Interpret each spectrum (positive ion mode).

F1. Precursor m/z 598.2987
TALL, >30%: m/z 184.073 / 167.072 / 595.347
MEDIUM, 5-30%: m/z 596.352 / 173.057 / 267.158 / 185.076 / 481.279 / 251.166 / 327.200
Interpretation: Not annotated. Retention time: 229 s.

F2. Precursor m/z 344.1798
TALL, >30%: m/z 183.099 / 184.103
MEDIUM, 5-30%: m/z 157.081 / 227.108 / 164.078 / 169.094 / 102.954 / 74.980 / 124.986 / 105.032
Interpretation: Tentative composition C15H26N3O6+. This spectrum alone may not be enough to confirm it. Retention time: 67 s.

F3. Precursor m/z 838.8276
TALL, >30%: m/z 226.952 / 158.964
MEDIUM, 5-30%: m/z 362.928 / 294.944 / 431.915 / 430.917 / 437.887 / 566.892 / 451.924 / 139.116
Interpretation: Reads as salt cluster ion (C9H8O17F12P2Na7+). A better scan would help confirm this. Retention time: 569 s.

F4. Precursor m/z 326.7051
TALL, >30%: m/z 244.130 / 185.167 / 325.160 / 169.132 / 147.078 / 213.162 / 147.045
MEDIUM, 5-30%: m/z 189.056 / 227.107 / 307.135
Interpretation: Unassigned. Retention time: 179 s.

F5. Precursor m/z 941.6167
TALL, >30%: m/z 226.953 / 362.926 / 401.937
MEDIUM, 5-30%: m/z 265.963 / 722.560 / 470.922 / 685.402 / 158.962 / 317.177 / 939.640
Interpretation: Unknown. Retention time: 560 s.

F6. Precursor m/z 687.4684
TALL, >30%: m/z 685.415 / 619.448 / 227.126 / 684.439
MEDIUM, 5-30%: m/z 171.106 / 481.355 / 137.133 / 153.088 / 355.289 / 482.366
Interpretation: Small ions: 137.133 C10H17+. Retention time: 389 s.

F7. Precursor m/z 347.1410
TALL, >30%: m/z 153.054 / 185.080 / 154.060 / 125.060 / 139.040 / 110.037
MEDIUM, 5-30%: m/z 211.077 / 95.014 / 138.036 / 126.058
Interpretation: Small ions: 139.040 C7H7O3+, 125.060 C7H9O2+. Retention time: 154 s.

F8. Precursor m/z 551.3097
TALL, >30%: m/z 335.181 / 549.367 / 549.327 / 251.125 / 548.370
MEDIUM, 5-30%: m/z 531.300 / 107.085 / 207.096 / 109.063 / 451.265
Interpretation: Small ions: 107.085 C8H11+. Retention time: 278 s.

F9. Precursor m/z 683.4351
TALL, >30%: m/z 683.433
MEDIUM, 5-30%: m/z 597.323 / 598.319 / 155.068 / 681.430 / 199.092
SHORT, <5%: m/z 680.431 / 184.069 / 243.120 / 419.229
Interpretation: Tentative composition C37H63O11+. A better scan would help confirm this. Retention time: 362 s.

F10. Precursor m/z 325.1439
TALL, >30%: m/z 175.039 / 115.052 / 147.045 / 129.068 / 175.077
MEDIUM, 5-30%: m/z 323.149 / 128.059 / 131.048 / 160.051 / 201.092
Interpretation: Tentative composition C20H21O4+. A better scan would help confirm this. Retention time: 184 s.

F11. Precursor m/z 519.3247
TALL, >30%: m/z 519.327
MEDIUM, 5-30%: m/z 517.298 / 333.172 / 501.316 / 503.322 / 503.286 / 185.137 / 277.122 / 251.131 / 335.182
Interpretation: Neutral losses: H2O to 501.316. Retention time: 278 s.

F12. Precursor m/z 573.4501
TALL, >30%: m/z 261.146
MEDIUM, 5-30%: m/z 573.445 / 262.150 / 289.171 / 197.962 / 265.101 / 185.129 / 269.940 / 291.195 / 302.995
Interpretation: Tentative composition C36H61O5+. A better scan would help confirm this. Much of the strong signal is not assigned to this ion. Retention time: 541 s.

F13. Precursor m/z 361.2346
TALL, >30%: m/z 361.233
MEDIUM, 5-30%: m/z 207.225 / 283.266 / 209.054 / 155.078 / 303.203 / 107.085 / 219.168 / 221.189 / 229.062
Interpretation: Tentative composition C20H34NaO4+. Much of the strong signal is not assigned to this ion. Retention time: 348 s.

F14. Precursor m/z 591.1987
TALL, >30%: m/z 307.094 [C17H16NaO4+] / 163.075 [C10H11O2+] / 308.099
MEDIUM, 5-30%: m/z 105.032 / 309.096 / 589.396 / 307.228 / 589.320 / 401.242 / 589.359
Interpretation: Tentative composition C34H32NaO8+. Retention time: 339 s.

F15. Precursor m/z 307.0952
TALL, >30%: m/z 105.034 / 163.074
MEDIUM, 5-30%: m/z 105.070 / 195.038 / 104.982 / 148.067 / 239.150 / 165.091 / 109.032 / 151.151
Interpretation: Tentative composition C17H16NaO4+. A better scan would help confirm this. Retention time: 339 s.

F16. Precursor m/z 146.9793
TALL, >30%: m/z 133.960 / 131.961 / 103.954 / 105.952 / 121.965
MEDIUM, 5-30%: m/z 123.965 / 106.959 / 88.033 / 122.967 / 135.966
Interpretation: Likely inorganic or metal-containing ion. Retention time: 541 s.

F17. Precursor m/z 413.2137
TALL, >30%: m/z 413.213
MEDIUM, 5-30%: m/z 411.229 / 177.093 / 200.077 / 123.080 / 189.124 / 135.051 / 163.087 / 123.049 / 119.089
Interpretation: Tentative composition C20H32F2NaO5+. This ion alone may not settle the call. Retention time: 243 s.

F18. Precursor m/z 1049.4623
TALL, >30%: m/z 137.060 [C8H9O2+] / 327.159 [C20H23O4+] / 163.075 [C10H11O2+] / 295.133 [C19H19O3+]
MEDIUM, 5-30%: m/z 133.065 [C9H9O+] / 203.109 / 345.168 [C20H25O5+] / 328.161 / 138.062 / 151.076 [C9H11O2+]
Interpretation: Tentative composition C52H73O22+. Retention time: 197 s.
Ranked candidates for C26H36O11 [2M+H]+: Secoisolariciresinol monoglucoside, COc1cc(CC(CO)C(COC2OC(CO)C(O)C(O)C2O)Cc2ccc(O)c(OC)c2)ccc1O: 0.30 | COc1cc(CC(CO)C(CO)Cc2ccc(OC3OC(CO)C(O)C(O)C3O)c(OC)c2)ccc1O: 0.03 | something else: 0.67

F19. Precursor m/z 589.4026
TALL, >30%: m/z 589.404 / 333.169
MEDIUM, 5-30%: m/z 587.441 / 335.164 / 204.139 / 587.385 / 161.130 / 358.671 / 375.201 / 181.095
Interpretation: Not annotated. Retention time: 459 s.

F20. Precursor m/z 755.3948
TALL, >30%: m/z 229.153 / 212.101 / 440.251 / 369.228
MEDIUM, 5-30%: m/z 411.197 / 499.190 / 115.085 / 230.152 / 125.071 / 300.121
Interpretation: Unknown. Retention time: 189 s.

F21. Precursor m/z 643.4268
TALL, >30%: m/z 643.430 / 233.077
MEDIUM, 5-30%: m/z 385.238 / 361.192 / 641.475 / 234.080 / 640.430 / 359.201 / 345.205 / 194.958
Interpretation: Unassigned. Retention time: 524 s.

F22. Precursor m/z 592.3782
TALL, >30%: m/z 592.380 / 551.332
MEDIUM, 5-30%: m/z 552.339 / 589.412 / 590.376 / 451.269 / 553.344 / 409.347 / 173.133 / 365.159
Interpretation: Small ions: 173.133 C13H17+. Retention time: 391 s.

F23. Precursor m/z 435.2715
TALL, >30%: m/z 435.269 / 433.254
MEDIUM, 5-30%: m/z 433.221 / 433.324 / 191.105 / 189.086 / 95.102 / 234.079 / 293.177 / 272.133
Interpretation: No annotation. Retention time: 277 s.

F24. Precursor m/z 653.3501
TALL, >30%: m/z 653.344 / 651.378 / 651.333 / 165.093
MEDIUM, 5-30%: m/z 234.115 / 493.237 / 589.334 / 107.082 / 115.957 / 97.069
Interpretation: Neutral losses: CH2O2 + H2O to 589.334. Retention time: 304 s.

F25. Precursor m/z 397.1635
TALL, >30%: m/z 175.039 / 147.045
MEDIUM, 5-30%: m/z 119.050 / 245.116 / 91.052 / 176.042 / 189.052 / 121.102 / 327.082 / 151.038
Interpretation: Tentative composition C23H25O6+. A better scan would help confirm this. Retention time: 259 s.

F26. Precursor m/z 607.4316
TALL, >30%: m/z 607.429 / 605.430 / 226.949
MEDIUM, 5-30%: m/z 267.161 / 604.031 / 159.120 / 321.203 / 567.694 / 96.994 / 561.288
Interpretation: Not annotated. Retention time: 512 s.

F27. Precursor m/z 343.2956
TALL, >30%: m/z 240.232 [C15H30NO+]
MEDIUM, 5-30%: m/z 105.032 / 183.171 / 242.237 / 241.238 / 171.067 / 195.105 / 180.061 / 50.957 / 229.074
Interpretation: Tentative composition C19H39N2O3+. Retention time: 275 s.

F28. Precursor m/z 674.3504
TALL, >30%: m/z 244.130 / 147.079 [C8H9N3+•]
MEDIUM, 5-30%: m/z 233.130 [C13H17N2O2+] / 245.130 / 143.114 / 136.073 / 268.159 / 325.160 / 505.248 / 504.241 [C19H34N7O9+]
Interpretation: Tentative composition C32H48N7O9+. Retention time: 166 s.
Ranked candidates for C32H47N7O9 [M+H]+: CC(N)C(=O)NC(C(=O)N1CCCC1C(=O)NC(Cc1ccc(O)cc1)C(=O)N1CCCC1C(=O)NC(CCC(N)=O)C(=O)O)C(C)C: 0.20 | something else: 0.80

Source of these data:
Species named by the depositors: Homo sapiens
Mass spectrometer: maXis
Study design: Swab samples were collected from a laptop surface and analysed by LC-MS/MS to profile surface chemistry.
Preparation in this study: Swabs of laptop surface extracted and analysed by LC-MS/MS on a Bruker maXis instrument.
Material: laptop surface swab
Setting: laptop surface
Title: laptop v3
Tags: Laptop
